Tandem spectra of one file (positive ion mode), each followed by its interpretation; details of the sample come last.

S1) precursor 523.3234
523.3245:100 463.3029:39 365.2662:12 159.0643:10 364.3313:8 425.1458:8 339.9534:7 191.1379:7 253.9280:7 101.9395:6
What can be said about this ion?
C27H48NaO8+; most likely C27H48O8 as [M+Na]+. No structure assigned. A better scan would help confirm this. It comes off at 515 s.
Fragment ions: 523.3245: precursor | 463.3029: C25H44NaO6+ loss of C2H4O2 | 365.2662: C20H38NaO4+ | 159.0643: C7H11O4+
Ranked candidates for C27H48O8 [M+Na]+: 2,3-diacetyloxypropyl 12-acetyloxyoctadecanoate, CCCCCCC(CCCCCCCCCCC(=O)OCC(COC(C)=O)OC(C)=O)OC(C)=O (0.30) | 1,3-diacetyloxypropan-2-yl 12-acetyloxyoctadecanoate, CCCCCCC(CCCCCCCCCCC(=O)OC(COC(C)=O)COC(C)=O)OC(C)=O (0.12) | CCCCCCCC(CCCCCCCCCC(=O)OCC(COC(C)=O)OC(C)=O)OC(C)=O (0.09) | 2,3-diacetyloxypropyl 10-acetyloxyoctadecanoate, CCCCCCCCC(CCCCCCCCC(=O)OCC(COC(C)=O)OC(C)=O)OC(C)=O (0.05) | 2,3-diacetyloxypropyl 3-acetyloxyoctadecanoate, CCCCCCCCCCCCCCCC(CC(=O)OCC(COC(C)=O)OC(C)=O)OC(C)=O (0.04) | none of these (0.40)

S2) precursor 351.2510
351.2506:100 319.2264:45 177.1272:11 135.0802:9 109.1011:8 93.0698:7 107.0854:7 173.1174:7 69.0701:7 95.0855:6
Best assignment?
Fragments with one fitting formula: 173.1174 C9H17O3+, 135.0802 C9H11O+, 109.1011 C8H13+, 107.0854 C8H11+, 95.0855 C7H11+, 93.0698 C7H9+, 69.0701 C5H9+. It comes off at 411 s.

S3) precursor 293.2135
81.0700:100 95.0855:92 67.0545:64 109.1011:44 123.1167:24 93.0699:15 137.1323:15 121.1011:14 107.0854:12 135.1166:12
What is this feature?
Fragments with one fitting formula: 93.0699 C7H9+, 81.0700 C6H9+, 67.0545 C5H7+. It comes off at 441 s.

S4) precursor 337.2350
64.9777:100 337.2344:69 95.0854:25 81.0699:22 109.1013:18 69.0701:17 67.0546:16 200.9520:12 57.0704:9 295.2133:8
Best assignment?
Tentative composition C18H34NaO4+. Another ion of the same compound would help confirm this. It comes off at 481 s.

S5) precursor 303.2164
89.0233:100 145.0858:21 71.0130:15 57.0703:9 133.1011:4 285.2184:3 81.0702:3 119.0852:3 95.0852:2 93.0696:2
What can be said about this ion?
[M+H]+ of C16H30O5; best candidate, uncertain: dibutyl 2-butoxybutanedioate, CCCCOC(=O)CC(OCCCC)C(=O)OCCCC. It comes off at 435 s.
Fragment ions: 145.0858: C7H13O3+ | 89.0233: C3H5O3+ | 71.0130: C3H3O2+ | 57.0703: C4H9+
Ranked candidates for C16H30O5 [M+H]+: dibutyl 2-butoxybutanedioate, CCCCOC(=O)CC(OCCCC)C(=O)OCCCC (0.59) | bis(2-methylpropyl) 2-(2-methylpropoxy)butanedioate, CC(C)COC(=O)CC(OCC(C)C)C(=O)OCC(C)C (0.09) | none of these (0.32)

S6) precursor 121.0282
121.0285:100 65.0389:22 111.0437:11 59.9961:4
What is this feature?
C7H5O2+; most likely C7H4O2 as [M+H]+. No structure assigned. It comes off at 544 s.
Fragment ions: 121.0285: precursor | 65.0389: C5H5+ loss of C2O2

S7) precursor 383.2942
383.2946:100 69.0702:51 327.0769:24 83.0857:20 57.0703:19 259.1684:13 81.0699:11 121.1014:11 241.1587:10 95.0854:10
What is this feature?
Tentative composition C26H39O2+. It comes off at 444 s.
Fragment ions: 383.2946: precursor | 259.1684: C17H23O2+ | 241.1587: C17H21O+ | 95.0854: C7H11+ | 83.0857: C6H11+ | 81.0699: C6H9+ | 69.0702: C5H9+ | 57.0703: C4H9+

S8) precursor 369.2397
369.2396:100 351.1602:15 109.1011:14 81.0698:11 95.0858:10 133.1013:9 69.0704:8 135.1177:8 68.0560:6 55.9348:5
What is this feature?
Tentative composition C22H34NaO3+. It comes off at 443 s.
Fragment ions: 369.2396: precursor | 135.1177: C10H15+ | 109.1011: C8H13+ | 95.0858: C7H11+ | 81.0698: C6H9+ | 69.0704: C5H9+

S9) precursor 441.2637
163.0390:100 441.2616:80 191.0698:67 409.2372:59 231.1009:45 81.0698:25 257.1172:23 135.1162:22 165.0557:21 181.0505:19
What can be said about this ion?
Tentative composition C27H37O5+. It comes off at 496 s.
Fragment ions: 441.2616: precursor | 409.2372: C26H33O4+ loss of CH4O | 257.1172: C16H17O3+ | 231.1009: C14H15O3+ | 191.0698: C11H11O3+ | 163.0390: C9H7O3+ | 135.1162: C10H15+ | 81.0698: C6H9+

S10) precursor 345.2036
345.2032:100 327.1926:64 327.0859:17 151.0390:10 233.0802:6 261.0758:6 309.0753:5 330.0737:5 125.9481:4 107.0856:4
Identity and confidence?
Tentative composition C19H30NaO4+. It comes off at 425 s.
Fragment ions: 345.2032: precursor | 327.1926: C19H28NaO3+ loss of H2O | 151.0390: C8H7O3+ | 107.0856: C8H11+

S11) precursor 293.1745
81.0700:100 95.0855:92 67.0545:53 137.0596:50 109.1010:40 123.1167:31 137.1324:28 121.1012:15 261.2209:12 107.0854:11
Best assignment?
Formula candidates: C17H25O4+ (87% of fragment height). If right, neutral C17H24O4, [M+H]+. If C17H25O4+: assigned ions: 137.1324 C10H17+, 137.0596 C8H9O2+, 123.1167 C9H15+, 109.1010 C8H13+, 107.0854 C8H11+, 95.0855 C7H11+, 81.0700 C6H9+, 67.0545 C5H7+. It comes off at 476 s.

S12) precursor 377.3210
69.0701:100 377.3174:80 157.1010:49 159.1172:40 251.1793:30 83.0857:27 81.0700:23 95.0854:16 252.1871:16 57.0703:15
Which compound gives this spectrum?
Formula candidates: C28H41+ (96% of fragment height). If C28H41+: peaks explained: 251.1793 C19H23+, 159.1172 C12H15+, 157.1010 C12H13+, 95.0854 C7H11+, 83.0857 C6H11+, 81.0700 C6H9+, 69.0701 C5H9+, 57.0703 C4H9+. It comes off at 480 s.

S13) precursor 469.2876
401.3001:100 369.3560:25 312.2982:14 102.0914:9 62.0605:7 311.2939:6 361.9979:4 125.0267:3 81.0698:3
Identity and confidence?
Fragments with one fitting formula: 102.0914 C5H12NO+, 62.0605 C2H8NO+. It comes off at 494 s.

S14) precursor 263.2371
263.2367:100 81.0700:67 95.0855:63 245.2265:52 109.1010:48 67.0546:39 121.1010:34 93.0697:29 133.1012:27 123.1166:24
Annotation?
Composition C18H31O+; not identified further. It comes off at 410 s.
Fragment ions: 263.2367: precursor | 245.2265: C18H29+ loss of H2O | 123.1166: C9H15+ | 109.1010: C8H13+ | 95.0855: C7H11+ | 93.0697: C7H9+ | 81.0700: C6H9+ | 67.0546: C5H7+

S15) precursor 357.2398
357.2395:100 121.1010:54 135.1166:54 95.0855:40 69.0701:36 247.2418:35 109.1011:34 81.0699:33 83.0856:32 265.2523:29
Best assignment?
Tentative composition C21H34NaO3+. Another ion of the same compound would help confirm this. It comes off at 470 s.
Fragment ions: 357.2395: precursor | 265.2523: C18H33O+ loss of C3HNaO2 | 247.2418: C18H31+ | 135.1166: C10H15+ | 109.1011: C8H13+ | 95.0855: C7H11+ | 83.0856: C6H11+ | 81.0699: C6H9+ | 69.0701: C5H9+

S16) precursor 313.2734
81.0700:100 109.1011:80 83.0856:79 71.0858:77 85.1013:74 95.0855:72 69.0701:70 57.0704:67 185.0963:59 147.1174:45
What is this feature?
C19H37O3+; most likely C19H36O3 as [M+H]+. No structure assigned. It comes off at 417 s.
Fragment ions: 147.1174: C11H15+ | 109.1011: C8H13+ | 95.0855: C7H11+ | 85.1013: C6H13+ | 83.0856: C6H11+ | 81.0700: C6H9+ | 71.0858: C5H11+ | 69.0701: C5H9+ | 57.0704: C4H9+

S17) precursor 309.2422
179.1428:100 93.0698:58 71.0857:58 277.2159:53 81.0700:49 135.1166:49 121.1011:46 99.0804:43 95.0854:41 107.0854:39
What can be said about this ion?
Tentatively the lipid FA 18:3;O methyl ester (C19H32O3, [M+H]+). It comes off at 450 s.
Fragment ions: 277.2159: C18H29O2+ loss of CH4O | 179.1428: C12H19O+ | 135.1166: C10H15+ | 107.0854: C8H11+ | 99.0804: C6H11O+ | 95.0854: C7H11+ | 93.0698: C7H9+ | 81.0700: C6H9+ | 71.0857: C5H11+

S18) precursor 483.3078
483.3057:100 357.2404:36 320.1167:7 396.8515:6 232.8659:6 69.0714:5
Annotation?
Tentative composition C28H44NaO5+. Another ion of the same compound would help confirm this. It comes off at 479 s.
Fragment ions: 483.3057: precursor | 357.2404: C21H34NaO3+

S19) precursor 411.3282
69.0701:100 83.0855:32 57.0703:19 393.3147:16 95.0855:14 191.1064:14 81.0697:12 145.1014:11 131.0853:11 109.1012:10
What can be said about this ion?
Fragments with one fitting formula: 145.1014 C11H13+, 131.0853 C10H11+, 109.1012 C8H13+, 95.0855 C7H11+, 83.0855 C6H11+, 81.0697 C6H9+, 69.0701 C5H9+, 57.0703 C4H9+. It comes off at 478 s.

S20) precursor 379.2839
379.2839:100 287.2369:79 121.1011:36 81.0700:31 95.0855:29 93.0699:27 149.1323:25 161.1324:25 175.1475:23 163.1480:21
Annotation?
Tentatively the lipid MG 20:4 (C23H38O4, [M+H]+). It comes off at 433 s.
Fragment ions: 379.2839: precursor | 287.2369: C20H31O+ loss of C3H8O3 | 175.1475: C13H19+ | 163.1480: C12H19+ | 161.1324: C12H17+ | 149.1323: C11H17+ | 95.0855: C7H11+ | 93.0699: C7H9+ | 81.0700: C6H9+

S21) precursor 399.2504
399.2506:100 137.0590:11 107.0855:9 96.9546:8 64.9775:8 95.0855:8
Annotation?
C23H36NaO4+; most likely C23H36O4 as [M+Na]+. No structure assigned. Another ion of the same compound would help confirm this. It comes off at 418 s.
Fragment ions: 399.2506: precursor | 137.0590: C8H9O2+ | 107.0855: C8H11+ | 95.0855: C7H11+

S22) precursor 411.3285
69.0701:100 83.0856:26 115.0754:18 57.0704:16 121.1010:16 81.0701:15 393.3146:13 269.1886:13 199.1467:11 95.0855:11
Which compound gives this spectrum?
Fragments with one fitting formula: 115.0754 C6H11O2+, 95.0855 C7H11+, 83.0856 C6H11+, 81.0701 C6H9+, 69.0701 C5H9+. It comes off at 526 s.

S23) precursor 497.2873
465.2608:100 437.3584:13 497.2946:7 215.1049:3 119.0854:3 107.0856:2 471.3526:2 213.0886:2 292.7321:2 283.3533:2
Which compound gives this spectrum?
Tentative composition C28H42NaO6+. A better scan would help confirm this. It comes off at 411 s.
Fragment ions: 465.2608: C27H38NaO5+ loss of CH4O

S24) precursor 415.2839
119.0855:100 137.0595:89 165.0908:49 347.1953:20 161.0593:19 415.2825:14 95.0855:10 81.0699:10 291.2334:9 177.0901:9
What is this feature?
Tentative composition C26H39O4+. It comes off at 448 s.
Fragment ions: 415.2825: precursor | 177.0901: C11H13O2+ | 165.0908: C10H13O2+ | 161.0593: C10H9O2+ | 137.0595: C8H9O2+ | 119.0855: C9H11+ | 95.0855: C7H11+ | 81.0699: C6H9+

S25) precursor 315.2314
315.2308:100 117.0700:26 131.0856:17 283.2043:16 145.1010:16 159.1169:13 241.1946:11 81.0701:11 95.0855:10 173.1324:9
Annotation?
Tentatively the lipid FA 20:5;O methyl ester (C21H32O3, [M+H-H2O]+). It comes off at 415 s.
Fragment ions: 315.2308: precursor | 241.1946: C18H25+ loss of C3H6O2 | 173.1324: C13H17+ | 159.1169: C12H15+ | 145.1010: C11H13+ | 131.0856: C10H11+ | 117.0700: C9H9+ | 95.0855: C7H11+ | 81.0701: C6H9+

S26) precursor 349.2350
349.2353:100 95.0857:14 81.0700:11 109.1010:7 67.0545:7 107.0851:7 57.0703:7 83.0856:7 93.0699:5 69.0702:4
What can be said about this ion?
C19H34NaO4+; most likely C19H34O4 as [M+Na]+. No structure assigned. It comes off at 447 s.
Fragment ions: 349.2353: precursor | 109.1010: C8H13+ | 107.0851: C8H11+ | 95.0857: C7H11+ | 93.0699: C7H9+ | 83.0856: C6H11+ | 81.0700: C6H9+ | 69.0702: C5H9+ | 67.0545: C5H7+ | 57.0703: C4H9+

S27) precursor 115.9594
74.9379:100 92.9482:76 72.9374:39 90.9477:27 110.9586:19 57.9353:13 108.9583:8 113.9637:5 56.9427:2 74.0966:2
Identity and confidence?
Reads as inorganic or metal-containing ion. It comes off at 723 s.

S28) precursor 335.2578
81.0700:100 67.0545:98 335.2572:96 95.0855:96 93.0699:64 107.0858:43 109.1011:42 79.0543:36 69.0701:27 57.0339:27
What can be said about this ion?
Tentatively the lipid MG 18:3 (C21H36O4, [M+H-H2O]+). It comes off at 534 s.
Fragment ions: 335.2572: precursor | 109.1011: C8H13+ | 107.0858: C8H11+ | 95.0855: C7H11+ | 93.0699: C7H9+ | 81.0700: C6H9+ | 79.0543: C6H7+ | 69.0701: C5H9+ | 67.0545: C5H7+ | 57.0339: C3H5O+

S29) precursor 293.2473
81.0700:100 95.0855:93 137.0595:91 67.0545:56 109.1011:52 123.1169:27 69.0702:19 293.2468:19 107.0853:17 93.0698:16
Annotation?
Tentatively the lipid FA 18:3 methyl ester (C19H32O2, [M+H]+). It comes off at 459 s.
Fragment ions: 293.2468: precursor | 137.0595: C8H9O2+ | 123.1169: C9H15+ | 109.1011: C8H13+ | 107.0853: C8H11+ | 95.0855: C7H11+ | 93.0698: C7H9+ | 81.0700: C6H9+ | 69.0702: C5H9+ | 67.0545: C5H7+

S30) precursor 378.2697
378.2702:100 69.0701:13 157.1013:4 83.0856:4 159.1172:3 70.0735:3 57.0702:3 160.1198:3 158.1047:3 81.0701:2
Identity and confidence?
Fragments with one fitting formula: 159.1172 C12H15+, 157.1013 C12H13+, 83.0856 C6H11+, 81.0701 C6H9+, 69.0701 C5H9+, 57.0702 C4H9+. It comes off at 441 s.

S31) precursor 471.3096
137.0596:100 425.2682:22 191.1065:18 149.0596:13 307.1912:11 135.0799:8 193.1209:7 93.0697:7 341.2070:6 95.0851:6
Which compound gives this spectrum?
Tentative composition C29H43O5+. It comes off at 489 s.
Fragment ions: 425.2682: C27H37O4+ loss of C2H6O | 307.1912: C18H27O4+ | 191.1065: C12H15O2+ | 149.0596: C9H9O2+ | 137.0596: C8H9O2+ | 135.0799: C9H11O+ | 95.0851: C7H11+ | 93.0697: C7H9+

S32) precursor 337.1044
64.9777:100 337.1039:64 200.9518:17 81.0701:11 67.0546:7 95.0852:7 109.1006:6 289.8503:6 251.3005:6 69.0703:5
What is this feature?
Tentative composition C18H18NaO5+. This spectrum alone may not be enough to confirm it. Some main peaks are unassigned, so the spectrum may be mixed. It comes off at 507 s.

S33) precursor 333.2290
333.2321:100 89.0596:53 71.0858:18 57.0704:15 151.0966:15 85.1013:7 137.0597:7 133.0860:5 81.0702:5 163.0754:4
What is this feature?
Fragments with one fitting formula: 151.0966 C6H15O4+, 89.0596 C4H9O2+, 85.1013 C6H13+, 81.0702 C6H9+, 71.0858 C5H11+. Commonly read as 89.0596 (polyethylene glycol unit), though other structures fit. It comes off at 456 s.

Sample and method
Source given for the study: environmental samples
Mass spectrometer: Q Exactive
Sample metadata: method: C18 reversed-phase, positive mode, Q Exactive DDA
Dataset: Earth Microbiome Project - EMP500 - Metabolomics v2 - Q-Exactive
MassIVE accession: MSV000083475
